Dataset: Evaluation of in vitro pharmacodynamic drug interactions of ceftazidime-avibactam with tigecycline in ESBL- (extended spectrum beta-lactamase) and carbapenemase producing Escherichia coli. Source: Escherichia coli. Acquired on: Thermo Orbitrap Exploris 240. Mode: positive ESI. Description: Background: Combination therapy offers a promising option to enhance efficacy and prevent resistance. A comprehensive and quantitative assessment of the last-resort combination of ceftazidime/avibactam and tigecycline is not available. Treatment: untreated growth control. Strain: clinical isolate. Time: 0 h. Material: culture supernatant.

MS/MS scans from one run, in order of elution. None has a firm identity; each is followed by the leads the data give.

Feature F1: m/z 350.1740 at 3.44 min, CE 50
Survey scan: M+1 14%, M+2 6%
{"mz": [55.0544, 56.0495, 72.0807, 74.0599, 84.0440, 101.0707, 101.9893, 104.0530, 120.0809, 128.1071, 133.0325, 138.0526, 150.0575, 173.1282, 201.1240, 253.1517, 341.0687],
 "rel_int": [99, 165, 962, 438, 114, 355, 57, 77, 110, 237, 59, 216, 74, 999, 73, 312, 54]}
Tentatively Thr-Val-Met, CSCCC(NC(=O)C(NC(=O)C(N)C(C)O)C(C)C)C(=O)O or a related isomer (C14H27N3O5S, [M+H]+).
Annotated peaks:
  m/z 55.0544 C4H7+
  m/z 56.0495 C3H6N+
  m/z 72.0807 C4H10N+
  m/z 74.0599 C3H8NO+
  m/z 84.0440 C4H6NO+
  m/z 101.0707 C4H9N2O+
  m/z 104.0530 C4H10NS+
  m/z 120.0809 C8H10N+
  m/z 128.1071 C7H14NO+
  m/z 133.0325 C5H9O2S+
  m/z 150.0575 C5H12NO2S+
  m/z 173.1282 C8H17N2O2+
  m/z 201.1240 C9H17N2O3+
Chance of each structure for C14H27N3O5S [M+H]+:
  Thr-Val-Met, CSCCC(NC(=O)C(NC(=O)C(N)C(C)O)C(C)C)C(=O)O 0.66
  Val-Thr-Met, CSCCC(NC(=O)C(NC(=O)C(N)C(C)C)C(C)O)C(=O)O 0.05
  something else 0.29

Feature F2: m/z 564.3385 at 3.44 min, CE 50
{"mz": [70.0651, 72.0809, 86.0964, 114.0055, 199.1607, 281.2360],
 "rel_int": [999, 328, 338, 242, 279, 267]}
Small ions: 86.0964 C5H12N+, 72.0809 C4H10N+, 70.0651 C4H8N+. Possible markers: 86.0964 (leucine or isoleucine immonium), 70.0651 (proline immonium).

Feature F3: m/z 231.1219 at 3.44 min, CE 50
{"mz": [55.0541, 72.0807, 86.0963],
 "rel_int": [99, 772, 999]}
Small ions: 86.0963 C5H12N+, 72.0807 C4H10N+, 55.0541 C4H7+. Possible markers: 86.0963 (leucine or isoleucine immonium). The spectrum may be mixed.

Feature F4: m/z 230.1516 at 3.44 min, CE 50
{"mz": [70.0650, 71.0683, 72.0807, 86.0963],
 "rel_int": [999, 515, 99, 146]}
Small ions: 86.0963 C5H12N+, 72.0807 C4H10N+, 70.0650 C4H8N+. Possible markers: 70.0650 (proline immonium). The spectrum may be mixed.

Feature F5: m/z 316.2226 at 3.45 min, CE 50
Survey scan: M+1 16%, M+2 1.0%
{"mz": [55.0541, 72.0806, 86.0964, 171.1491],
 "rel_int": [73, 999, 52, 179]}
Likely CC(C)C(N)C(=O)NC(C(=O)NC(C(=O)O)C(C)C)C(C)C or a close isomer (C15H29N3O4, [M+H]+). Class: Polypeptides.
Annotated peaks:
  m/z 55.0541 C4H7+
  m/z 72.0806 C4H10N+
  m/z 86.0964 C5H12N+
  m/z 171.1491 C9H19N2O+
Chance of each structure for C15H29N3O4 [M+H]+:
  CC(C)C(N)C(=O)NC(C(=O)NC(C(=O)O)C(C)C)C(C)C 0.77
  something else 0.23

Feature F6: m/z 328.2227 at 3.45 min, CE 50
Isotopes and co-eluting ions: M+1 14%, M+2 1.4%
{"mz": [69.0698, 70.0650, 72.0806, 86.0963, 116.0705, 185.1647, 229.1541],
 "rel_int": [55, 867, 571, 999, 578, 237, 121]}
Tentatively Leu-Val-Pro, CC(C)CC(N)C(=O)NC(C(=O)N1CCCC1C(=O)O)C(C)C or a related isomer (C16H29N3O4, [M+H]+).
Annotated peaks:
  m/z 69.0698 C5H9+
  m/z 70.0650 C4H8N+
  m/z 72.0806 C4H10N+
  m/z 86.0963 C5H12N+
  m/z 116.0705 C5H10NO2+
  m/z 185.1647 C10H21N2O+
  m/z 229.1541 C11H21N2O3+
Chance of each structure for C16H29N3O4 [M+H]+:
  Ile-Val-Pro, CCC(C)C(N)C(=O)NC(C(=O)N1CCCC1C(=O)O)C(C)C 0.14
  Leu-Val-Pro, CC(C)CC(N)C(=O)NC(C(=O)N1CCCC1C(=O)O)C(C)C 0.06
  Val-Ile-Pro, CCC(C)C(NC(=O)C(N)C(C)C)C(=O)N1CCCC1C(=O)O 0.06
  something else 0.74

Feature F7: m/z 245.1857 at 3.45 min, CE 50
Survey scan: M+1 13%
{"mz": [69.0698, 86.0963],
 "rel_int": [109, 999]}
Tentatively H-Leu-Ile-OH, CCC(C)C(NC(=O)C(N)CC(C)C)C(=O)O or a related isomer (C12H24N2O3, [M+H]+).
Annotated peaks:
  m/z 69.0698 C5H9+
  m/z 86.0963 C5H12N+

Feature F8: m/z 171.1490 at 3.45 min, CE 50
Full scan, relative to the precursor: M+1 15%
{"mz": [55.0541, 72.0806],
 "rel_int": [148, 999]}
Ion C9H19N2O+, likely [M+H]+ of C9H18N2O; structure open.
Annotated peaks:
  m/z 55.0541 C4H7+
  m/z 72.0806 C4H10N+
Chance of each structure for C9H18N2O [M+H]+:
  CC(C)C(N)C(=O)N1CCCC1 0.37
  something else 0.63

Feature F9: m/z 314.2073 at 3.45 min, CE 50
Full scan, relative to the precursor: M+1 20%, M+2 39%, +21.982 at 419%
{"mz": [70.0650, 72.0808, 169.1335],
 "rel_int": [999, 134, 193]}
Tentatively Pro-Val-Val, CC(C)C(NC(=O)C(NC(=O)C1CCCN1)C(C)C)C(=O)O or a related isomer (C15H27N3O4, [M+H]+).
Annotated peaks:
  m/z 70.0650 C4H8N+
  m/z 72.0808 C4H10N+
  m/z 169.1335 C9H17N2O+
Chance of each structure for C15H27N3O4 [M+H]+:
  Pro-Val-Val, CC(C)C(NC(=O)C(NC(=O)C1CCCN1)C(C)C)C(=O)O 0.67
  something else 0.33

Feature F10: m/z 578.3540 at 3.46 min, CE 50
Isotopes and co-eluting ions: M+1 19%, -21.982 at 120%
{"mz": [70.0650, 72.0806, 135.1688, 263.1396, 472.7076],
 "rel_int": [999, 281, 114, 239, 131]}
Small ions: 72.0806 C4H10N+, 70.0650 C4H8N+. Possible markers: 70.0650 (proline immonium).

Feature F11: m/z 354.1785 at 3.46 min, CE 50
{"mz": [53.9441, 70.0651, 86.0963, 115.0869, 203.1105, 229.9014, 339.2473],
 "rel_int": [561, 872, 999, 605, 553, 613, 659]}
Likely CC(C)C(N)C(=O)NC(C(=O)NC(C(=O)O)C(C)C)C(C)C or a close isomer (C15H29N3O4, [M+K]+). Class: Polypeptides. Another ion of the same compound would help confirm this.
Annotated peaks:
  m/z 70.0651 C4H8N+
  m/z 86.0963 C5H12N+
  m/z 115.0869 C5H11N2O+

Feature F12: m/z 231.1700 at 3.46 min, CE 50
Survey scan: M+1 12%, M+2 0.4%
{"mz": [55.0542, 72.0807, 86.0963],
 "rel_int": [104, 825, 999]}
Tentatively ValylIsoleucine, CCC(C)C(NC(=O)C(N)C(C)C)C(=O)O or a related isomer (C11H22N2O3, [M+H]+).
Annotated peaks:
  m/z 55.0542 C4H7+
  m/z 72.0807 C4H10N+
  m/z 86.0963 C5H12N+

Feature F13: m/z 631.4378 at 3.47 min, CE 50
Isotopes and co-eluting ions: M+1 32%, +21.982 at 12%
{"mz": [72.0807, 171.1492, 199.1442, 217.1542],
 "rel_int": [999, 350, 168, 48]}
Tentative composition C30H59N6O8+. Class: Polypeptides.
Annotated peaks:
  m/z 72.0807 C4H10N+
  m/z 171.1492 C9H19N2O+
  m/z 199.1442 C10H19N2O2+
  m/z 217.1542 C10H21N2O3+
Chance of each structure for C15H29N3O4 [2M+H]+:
  CC(C)C(N)C(=O)NC(C(=O)NC(C(=O)O)C(C)C)C(C)C 0.30
  something else 0.70

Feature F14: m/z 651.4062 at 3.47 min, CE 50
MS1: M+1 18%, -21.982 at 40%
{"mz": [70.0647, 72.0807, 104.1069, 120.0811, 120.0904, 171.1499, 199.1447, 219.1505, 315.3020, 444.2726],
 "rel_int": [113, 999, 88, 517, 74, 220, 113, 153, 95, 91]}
Tentative composition C32H55N6O8+. Another ion of the same compound would help confirm this.
Annotated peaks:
  m/z 70.0647 C4H8N+
  m/z 72.0807 C4H10N+
  m/z 104.1069 C5H14NO+
  m/z 120.0811 C8H10N+
  m/z 171.1499 C9H19N2O+
  m/z 199.1447 C10H19N2O2+

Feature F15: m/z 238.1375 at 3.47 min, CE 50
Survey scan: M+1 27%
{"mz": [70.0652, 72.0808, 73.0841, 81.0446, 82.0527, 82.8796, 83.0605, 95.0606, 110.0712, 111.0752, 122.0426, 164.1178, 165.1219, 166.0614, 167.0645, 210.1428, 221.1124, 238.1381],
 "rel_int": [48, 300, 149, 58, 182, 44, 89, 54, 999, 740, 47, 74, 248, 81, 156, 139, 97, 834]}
Losses from the precursor: CO to 210.1428. Small ions: 164.1178 C9H14N3+, 110.0712 C5H8N3+, 95.0606 C5H7N2+, 83.0605 C4H7N2+, 81.0446 C4H5N2+, 72.0808 C4H10N+. Possible markers: 110.0712 (histidine immonium).

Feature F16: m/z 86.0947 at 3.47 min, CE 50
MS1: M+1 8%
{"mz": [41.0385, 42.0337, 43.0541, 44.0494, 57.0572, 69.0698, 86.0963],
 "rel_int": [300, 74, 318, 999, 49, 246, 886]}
Ion C5H12N+, likely [M+H]+ of C5H11N; structure open.
Annotated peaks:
  m/z 41.0385 C3H5+
  m/z 42.0337 C2H4N+
  m/z 43.0541 C3H7+
  m/z 44.0494 C2H6N+
  m/z 69.0698 C5H9+
  m/z 86.0963 precursor
Chance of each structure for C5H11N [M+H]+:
  Piperidine, C1CCNCC1 0.11
  something else 0.89

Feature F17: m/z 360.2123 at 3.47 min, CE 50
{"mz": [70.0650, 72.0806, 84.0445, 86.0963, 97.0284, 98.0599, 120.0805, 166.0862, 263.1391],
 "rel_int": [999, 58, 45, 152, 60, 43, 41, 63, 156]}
Ion C16H30N3O6+, likely [M+H]+ of C16H29N3O6; structure open. The spectrum may be mixed.
Annotated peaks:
  m/z 70.0650 C4H8N+
  m/z 72.0806 C4H10N+
  m/z 84.0445 C4H6NO+
  m/z 86.0963 C5H12N+
  m/z 97.0284 C5H5O2+
  m/z 98.0599 C5H8NO+
  m/z 120.0805 C8H10N+
  m/z 166.0862 C9H12NO2+
  m/z 263.1391 C14H19N2O3+

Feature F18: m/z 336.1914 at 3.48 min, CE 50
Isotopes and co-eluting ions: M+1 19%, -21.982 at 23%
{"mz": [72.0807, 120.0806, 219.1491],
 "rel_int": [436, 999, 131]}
Ion C17H26N3O4+, likely [M+H]+ of C17H25N3O4; structure open.
Annotated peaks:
  m/z 72.0807 C4H10N+
  m/z 120.0806 C8H10N+
  m/z 219.1491 C13H19N2O+
Chance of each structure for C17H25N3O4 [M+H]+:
  Phe-Val-Ala, CC(NC(=O)C(NC(=O)C(N)Cc1ccccc1)C(C)C)C(=O)O 0.30
  Val-Phe-Ala, CC(NC(=O)C(Cc1ccccc1)NC(=O)C(N)C(C)C)C(=O)O 0.09
  Val-Ala-Phe, CC(NC(=O)C(N)C(C)C)C(=O)NC(Cc1ccccc1)C(=O)O 0.04
  something else 0.57

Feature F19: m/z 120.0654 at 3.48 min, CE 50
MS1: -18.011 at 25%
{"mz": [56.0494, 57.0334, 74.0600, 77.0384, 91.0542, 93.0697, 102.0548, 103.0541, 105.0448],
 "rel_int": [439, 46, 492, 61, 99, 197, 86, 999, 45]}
The ion is C4H10NO3+.

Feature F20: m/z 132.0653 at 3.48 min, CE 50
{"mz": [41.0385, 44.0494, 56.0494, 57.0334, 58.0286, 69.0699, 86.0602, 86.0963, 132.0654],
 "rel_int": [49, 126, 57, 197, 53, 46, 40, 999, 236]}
The ion is C5H10NO3+. Some main peaks are unassigned, so the spectrum may be mixed. The spectrum may be mixed.

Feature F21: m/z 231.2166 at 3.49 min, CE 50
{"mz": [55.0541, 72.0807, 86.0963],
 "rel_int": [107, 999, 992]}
Small ions: 86.0963 C5H12N+, 72.0807 C4H10N+. Possible markers: 86.0963 (leucine or isoleucine immonium). The spectrum may be mixed.

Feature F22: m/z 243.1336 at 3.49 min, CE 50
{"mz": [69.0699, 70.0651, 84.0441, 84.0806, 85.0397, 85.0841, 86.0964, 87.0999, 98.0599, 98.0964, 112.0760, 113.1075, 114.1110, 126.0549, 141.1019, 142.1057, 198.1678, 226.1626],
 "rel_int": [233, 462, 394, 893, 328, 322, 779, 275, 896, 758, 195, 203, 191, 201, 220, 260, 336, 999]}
Ion C11H19N2O4+, likely [M+H]+ of C11H18N2O4; structure open. The spectrum may be mixed.
Annotated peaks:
  m/z 69.0699 C5H9+
  m/z 70.0651 C4H8N+
  m/z 84.0441 C4H6NO+
  m/z 84.0806 C5H10N+
  m/z 85.0397 C3H5N2O+
  m/z 86.0964 C5H12N+
  m/z 98.0599 C5H8NO+
  m/z 98.0964 C6H12N+
  m/z 112.0760 C6H10NO+
  m/z 113.1075 C6H13N2+
  m/z 126.0549 C6H8NO2+
  m/z 141.1019 C7H13N2O+

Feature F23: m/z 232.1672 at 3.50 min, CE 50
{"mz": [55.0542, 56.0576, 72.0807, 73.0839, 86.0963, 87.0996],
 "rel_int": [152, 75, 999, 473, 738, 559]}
Small ions: 86.0963 C5H12N+, 72.0807 C4H10N+, 55.0542 C4H7+. Possible markers: 86.0963 (leucine or isoleucine immonium). The spectrum may be mixed.

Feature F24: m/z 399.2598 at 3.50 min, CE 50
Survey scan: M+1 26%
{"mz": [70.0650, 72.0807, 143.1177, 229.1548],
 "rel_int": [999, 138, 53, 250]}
Tentatively CCC(C)C(NC(=O)C1CCCN1C(=O)C(NC(=O)C(C)N)C(C)C)C(=O)O or a related isomer (C19H34N4O5, [M+H]+).
Annotated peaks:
  m/z 70.0650 C4H8N+
  m/z 72.0807 C4H10N+
  m/z 143.1177 C7H15N2O+
  m/z 229.1548 C11H21N2O3+
Chance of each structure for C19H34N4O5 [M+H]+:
  CCC(C)C(NC(=O)C1CCCN1C(=O)C(NC(=O)C(C)N)C(C)C)C(=O)O 0.30
  CC(C)CC(NC(=O)C1CCCN1C(=O)C(NC(=O)C(C)N)C(C)C)C(=O)O (in silico) 0.03
  something else 0.67

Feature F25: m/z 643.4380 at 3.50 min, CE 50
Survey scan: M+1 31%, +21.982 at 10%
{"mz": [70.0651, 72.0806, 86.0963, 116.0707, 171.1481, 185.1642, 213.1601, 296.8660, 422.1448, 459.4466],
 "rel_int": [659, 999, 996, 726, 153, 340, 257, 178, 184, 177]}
Small ions: 116.0707 C5H10NO2+, 86.0963 C5H12N+, 72.0806 C4H10N+, 70.0651 C4H8N+. Possible markers: 86.0963 (leucine or isoleucine immonium), 70.0651 (proline immonium).
